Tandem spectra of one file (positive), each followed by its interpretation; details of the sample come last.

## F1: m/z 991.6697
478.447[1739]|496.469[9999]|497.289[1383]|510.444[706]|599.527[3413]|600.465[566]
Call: The ion is C48H101N2O14P2+. A better scan would help confirm this. tR 452 s.

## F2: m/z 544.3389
184.050[9994]|484.282[1964] = C25H43NO6P+ loss of C3H8O|485.271[931]|526.346[9999]
Call: The ion is C28H51NO7P+. Class: Glycerophospholipids. A better scan would help confirm this. Estimated probability 0.98. tR 399 s.

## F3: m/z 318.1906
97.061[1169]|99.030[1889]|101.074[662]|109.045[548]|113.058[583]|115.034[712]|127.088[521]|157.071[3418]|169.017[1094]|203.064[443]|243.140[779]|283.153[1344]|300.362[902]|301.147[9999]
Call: The ion is C15H28NO6+. A better scan would help confirm this. Some main peaks are unassigned, so the spectrum may be mixed. tR 449 s.

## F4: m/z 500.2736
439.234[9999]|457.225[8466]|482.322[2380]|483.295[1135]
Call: The ion is C23H44NNaO7P+. A better scan would help confirm this. Some main peaks are unassigned, so the spectrum may be mixed. tR 428 s.

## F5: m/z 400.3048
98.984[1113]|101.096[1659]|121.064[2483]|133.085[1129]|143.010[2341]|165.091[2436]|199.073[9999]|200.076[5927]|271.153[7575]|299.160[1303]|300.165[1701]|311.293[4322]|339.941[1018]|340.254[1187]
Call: The ion is C22H42NO5+. tR 379 s.

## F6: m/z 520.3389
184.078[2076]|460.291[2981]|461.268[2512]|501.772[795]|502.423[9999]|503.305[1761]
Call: The ion is C26H51NO7P+. A better scan would help confirm this. Some main peaks are unassigned, so the spectrum may be mixed. tR 443 s.

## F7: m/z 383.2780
109.101[584] = C8H13+|121.065[9999] = C8H9O+|123.041[740]|133.086[4884]|147.080[1120] = C10H11O+|165.091[9373] = C10H13O2+|177.112[1074]|183.101[1028] = C10H15O3+|209.117[2794] = C12H17O3+|227.128[648] = C12H19O4+|233.189[1449] = C16H25O+|271.154[8563] = C14H23O5+|277.215[1895] = C18H29O2+|365.319[818]
Call: Likely Triton X-45(n=4), CC(C)(C)CC(C)(C)c1ccc(OCCOCCOCCOCCO)cc1 (C22H38O5, [M+H]+). Class: Benzene and substituted derivatives. Estimated probability 0.74. tR 382 s.
Ranked candidates for C22H38O5 [M+H]+: 74% Triton X-45(n=4), CC(C)(C)CC(C)(C)c1ccc(OCCOCCOCCOCCO)cc1 | 26% other

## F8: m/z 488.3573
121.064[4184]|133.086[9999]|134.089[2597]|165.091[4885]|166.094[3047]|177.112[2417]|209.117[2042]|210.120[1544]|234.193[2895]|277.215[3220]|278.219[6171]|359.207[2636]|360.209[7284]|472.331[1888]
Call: [M+NH4]+ of C26H46O7; best candidate, uncertain: CC(C)(C)CC(C)(C)c1ccc(OCCOCCOCCOCCOCCOCCO)cc1. tR 369 s.

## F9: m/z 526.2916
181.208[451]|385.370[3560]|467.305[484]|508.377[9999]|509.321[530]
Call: Ion formula probably C30H36N7O2+. tR 405 s.

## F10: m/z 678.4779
121.065[2096] = C8H9O+|131.070[763] = C6H11O3+|133.086[9999] = C6H13O3+|147.080[1697] = C10H11O+|149.096[793] = C10H13O+|163.112[533] = C11H15O+|165.091[2280] = C10H13O2+|177.112[2087] = C8H17O4+|191.106[525] = C12H15O2+|209.117[907] = C12H17O3+|247.205[5761] = C17H27O+|273.221[968] = C19H29O+|291.231[8676] = C19H31O2+|335.257[501] = C21H35O3+
Call: [M+NH4]+ of C35H64O11; a weak lead is CCCCCCCCCc1ccc(OCCOCCOCCOCCOCCOCCOCCOCCOCCOCCO)cc1 or something close to it. Class: Phenol ethers. Estimated probability 0.53. tR 391 s.
Ranked candidates for C35H64O11 [M+NH4]+: 34% CCCCCCCCCc1ccc(OCCOCCOCCOCCOCCOCCOCCOCCOCCOCCO)cc1 | 6% CC(C)CC(C)CC(C)c1ccc(OCCOCCOCCOCCOCCOCCOCCOCCOCCOCCO)cc1 | 6% CCC(C)CCC(CC)c1ccc(OCCOCCOCCOCCOCCOCCOCCOCCOCCOCCO)cc1 | 4% CCCCCCC(C)(C)c1ccc(OCCOCCOCCOCCOCCOCCOCCOCCOCCOCCO)cc1 | 3% CC(C)CCCCCCc1ccc(OCCOCCOCCOCCOCCOCCOCCOCCOCCOCCO)cc1 | 47% other

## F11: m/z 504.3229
97.064[977] = C6H9O+|99.043[1254]|113.059[854]|115.075[459]|123.080[530] = C8H11O+|131.070[503]|165.090[1127]|169.086[674]|233.189[433] = C16H25O+|277.216[915]|319.110[566] = C17H20O4P+|375.171[9999] = C21H28O4P+|431.234[7197] = C25H36O4P+ loss of C4H11N|487.297[1522] = C29H44O4P+ loss of NH3
Call: Ion formula probably C29H47NO4P+. Estimated probability 0.59. tR 356 s.
Ranked candidates for C29H43O4P [M+NH4]+: 47% CC(C)(C)c1cc2c(c(C(C)(C)C)c1)OP(=O)(O)Oc1c(cc(C(C)(C)C)cc1C(C)(C)C)C2 | 53% other

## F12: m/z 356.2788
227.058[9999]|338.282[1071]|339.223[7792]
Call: Ion formula probably C20H38NO4+. Some main peaks are unassigned, so the spectrum may be mixed. tR 386 s.

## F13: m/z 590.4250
104.107[3901]|121.065[1211] = C8H9O+|133.086[4414]|146.982[983]|147.080[704] = C10H11O+|165.091[1606] = C10H13O2+|177.112[1078]|209.117[708] = C12H17O3+|247.205[2243] = C17H27O+|291.231[3979] = C19H31O2+|407.256[471]|531.247[9999]
Call: The ion is C31H60NO9+. Class: Phenol ethers. Estimated probability 0.98. tR 398 s.

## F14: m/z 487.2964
319.109[1898] = C17H20O4P+|375.171[9999] = C21H28O4P+|431.234[1445] = C25H36O4P+ loss of C4H8
Call: [M+H]+ of C29H43O4P; best candidate, uncertain: CC(C)(C)c1cc2c(c(C(C)(C)C)c1)OP(=O)(O)Oc1c(cc(C(C)(C)C)cc1C(C)(C)C)C2. Class: Organic phosphoric acids and derivatives. Estimated probability 0.54. tR 364 s.
Ranked candidates for C29H43O4P [M+H]+: 54% CC(C)(C)c1cc2c(c(C(C)(C)C)c1)OP(=O)(O)Oc1c(cc(C(C)(C)C)cc1C(C)(C)C)C2 | 4% CC(C)(C)c1ccc2c(C(C)(C)C)c1Cc1c(C(C)(C)C)ccc(c1C(C)(C)C)OP(=O)(O)O2 | 4% COP1(=O)Oc2c(cc(C(C)(C)C)cc2C(C)(C)C)-c2cc(C(C)(C)C)cc(C(C)(C)C)c2O1 | 4% CC(C)(C)c1cc2c(c(C(C)(C)C)c1)Cc1c(cc(C(C)(C)C)cc1C(C)(C)C)OP(=O)(O)O2 | 34% other

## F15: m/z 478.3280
125.000[553] = C2H6O4P+|163.016[980] = C5H8O4P+|181.026[384] = C5H10O5P+|184.073[248] = C5H15NO4P+|239.237[103] = C16H31O+|283.263[118] = C18H35O2+|419.256[2344] = C21H40O6P+ loss of C3H9N|420.259[546]|478.329[9999] = precursor
Call: Likely the lipid LPC O-16:2 (C24H48NO6P, [M+H]+). Estimated probability 0.74. tR 452 s.

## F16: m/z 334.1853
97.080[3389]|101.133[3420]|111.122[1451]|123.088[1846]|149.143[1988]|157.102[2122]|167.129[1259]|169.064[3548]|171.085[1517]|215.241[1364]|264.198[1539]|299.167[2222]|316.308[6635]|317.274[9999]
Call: The ion is C15H28NO7+. A better scan would help confirm this. tR 443 s.

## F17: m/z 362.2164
97.084[1817]|99.055[2383]|101.096[1031] = C6H13O+|109.105[554]|111.096[976]|113.091[1948]|115.145[1130]|157.122[1538] = C9H17O2+|215.127[778] = C11H19O4+|232.190[598] = C12H26NO3+|326.051[611]|327.162[1476]|344.363[3224]|345.215[9999]
Call: The ion is C17H32NO7+. A better scan would help confirm this. Estimated probability 0.95. tR 382 s.

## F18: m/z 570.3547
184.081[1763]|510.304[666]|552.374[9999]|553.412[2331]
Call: The ion is C30H53NO7P+. A better scan would help confirm this. Some main peaks are unassigned, so the spectrum may be mixed. tR 441 s.

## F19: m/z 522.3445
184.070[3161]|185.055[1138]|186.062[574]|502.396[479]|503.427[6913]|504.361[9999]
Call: Ion formula probably C26H51NO7P+. What was isolated is the M+2 isotope of that ion. tR 412 s.

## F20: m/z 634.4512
121.065[2367] = C8H9O+|131.070[656] = C6H11O3+|133.086[9999] = C6H13O3+|147.080[1302] = C10H11O+|149.096[669] = C10H13O+|163.111[468] = C11H15O+|165.091[2612] = C10H13O2+|177.112[2286] = C8H17O4+|191.107[534] = C12H15O2+|209.117[1278] = C12H17O3+|247.205[5463] = C17H27O+|273.221[669] = C19H29O+|291.231[7885] = C19H31O2+|335.258[486] = C21H35O3+
Call: [M+NH4]+ of C33H60O10; best candidate, uncertain: Nonoxynol-9, CCCCCCCCCc1ccc(OCCOCCOCCOCCOCCOCCOCCOCCOCCO)cc1. Class: Phenol ethers. Estimated probability 0.52. tR 394 s.
Ranked candidates for C33H60O10 [M+NH4]+: 52% Nonoxynol-9, CCCCCCCCCc1ccc(OCCOCCOCCOCCOCCOCCOCCOCCOCCO)cc1 | 7% CCC(C)CCC(CC)c1ccc(OCCOCCOCCOCCOCCOCCOCCOCCOCCO)cc1 | 6% CCC(C)CC(C)(CC)c1ccc(OCCOCCOCCOCCOCCOCCOCCOCCOCCO)cc1 | 5% CCCCCCC(C)(C)c1ccc(OCCOCCOCCOCCOCCOCCOCCOCCOCCO)cc1 | 30% other

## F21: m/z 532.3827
121.065[3283] = C8H9O+|133.086[9999]|147.080[1244] = C10H11O+|165.091[4721] = C10H13O2+|177.112[2800]|209.117[2414] = C12H17O3+|233.190[4309] = C16H25O+|277.216[8944] = C18H29O2+|321.242[1105]|375.171[3213]|403.232[3230] = C20H35O8+|431.234[2654]|487.297[975]|515.357[1241] = C28H51O8+ loss of NH3
Call: Likely CC(C)(C)CC(C)(C)c1ccc(OCCOCCOCCOCCOCCOCCOCCO)cc1 (C28H50O8, [M+NH4]+). Class: Benzene and substituted derivatives. Estimated probability 0.73. tR 366 s.
Ranked candidates for C28H50O8 [M+NH4]+: 73% CC(C)(C)CC(C)(C)c1ccc(OCCOCCOCCOCCOCCOCCOCCO)cc1 | 27% other

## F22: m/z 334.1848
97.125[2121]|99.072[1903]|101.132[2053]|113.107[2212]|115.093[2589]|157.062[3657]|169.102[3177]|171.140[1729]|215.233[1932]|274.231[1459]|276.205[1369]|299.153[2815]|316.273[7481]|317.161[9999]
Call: The ion is C15H28NO7+. A better scan would help confirm this. tR 421 s.

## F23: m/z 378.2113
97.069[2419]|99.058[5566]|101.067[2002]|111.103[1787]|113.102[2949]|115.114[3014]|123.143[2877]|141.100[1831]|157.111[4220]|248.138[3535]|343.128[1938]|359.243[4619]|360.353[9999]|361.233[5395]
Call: Ion formula probably C17H32NO8+. A better scan would help confirm this. Some main peaks are unassigned, so the spectrum may be mixed. tR 420 s.

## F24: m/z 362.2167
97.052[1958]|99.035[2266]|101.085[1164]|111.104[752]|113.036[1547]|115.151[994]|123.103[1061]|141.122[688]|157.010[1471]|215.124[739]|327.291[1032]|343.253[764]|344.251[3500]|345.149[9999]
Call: The ion is C17H32NO7+. A better scan would help confirm this. Some main peaks are unassigned, so the spectrum may be mixed. tR 436 s.

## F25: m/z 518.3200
104.107[1415] = C5H14NO+|146.982[8612] = C2H5NaO4P+|313.274[5717] = C19H37O3+|459.248[9999] = C21H41NaO7P+ loss of C3H9N|518.321[1877] = precursor
Call: A weak lead: LPC 16:0, C24H50NO7P, [M+Na]+. Estimated probability 0.64. tR 445 s.

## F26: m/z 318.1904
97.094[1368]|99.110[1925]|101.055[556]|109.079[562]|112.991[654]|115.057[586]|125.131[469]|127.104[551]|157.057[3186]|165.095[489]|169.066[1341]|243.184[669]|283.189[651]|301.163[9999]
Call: The ion is C15H28NO6+. A better scan would help confirm this. tR 392 s.

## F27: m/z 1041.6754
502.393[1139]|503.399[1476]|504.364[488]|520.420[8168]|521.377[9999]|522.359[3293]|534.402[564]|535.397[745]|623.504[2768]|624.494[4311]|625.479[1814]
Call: Ion formula probably C52H101N2O14P2+. What was isolated is the M+2 isotope of that ion. tR 415 s.

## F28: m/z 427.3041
93.070[432] = C7H9+|121.065[9999] = C8H9O+|133.086[8261]|147.080[1836] = C10H11O+|165.091[9501] = C10H13O2+|177.112[1210]|185.117[539] = C10H17O3+|209.117[3195] = C12H17O3+|227.128[737] = C12H19O4+|233.190[4599] = C16H25O+|271.154[671] = C14H23O5+|277.216[5200] = C18H29O2+|315.180[4921] = C16H27O6+
Call: [M+H]+ of C24H42O6; best candidate, uncertain: CC(C)(C)CC(C)(C)c1ccc(OCCOCCOCCOCCOCCO)cc1. Class: Benzene and substituted derivatives. Estimated probability 0.69. tR 373 s.
Ranked candidates for C24H42O6 [M+H]+: 69% CC(C)(C)CC(C)(C)c1ccc(OCCOCCOCCOCCOCCO)cc1 | 4% CCCCCC(C)(C)c1ccc(OCCOCCOCCOCCOCCO)cc1 | 27% other

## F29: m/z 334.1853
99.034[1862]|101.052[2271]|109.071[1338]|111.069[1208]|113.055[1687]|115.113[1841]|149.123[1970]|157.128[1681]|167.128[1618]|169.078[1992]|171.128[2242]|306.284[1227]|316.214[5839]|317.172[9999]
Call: The ion is C15H28NO7+. A better scan would help confirm this. Some main peaks are unassigned, so the spectrum may be mixed. tR 380 s.

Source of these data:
MS platform: LTQ Velos ETD
Study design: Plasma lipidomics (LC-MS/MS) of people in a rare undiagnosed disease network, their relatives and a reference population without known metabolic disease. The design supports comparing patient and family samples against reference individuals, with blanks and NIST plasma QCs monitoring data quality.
Run type: pooled QC
Method: LC-MS/MS lipidomics positive mode
Project: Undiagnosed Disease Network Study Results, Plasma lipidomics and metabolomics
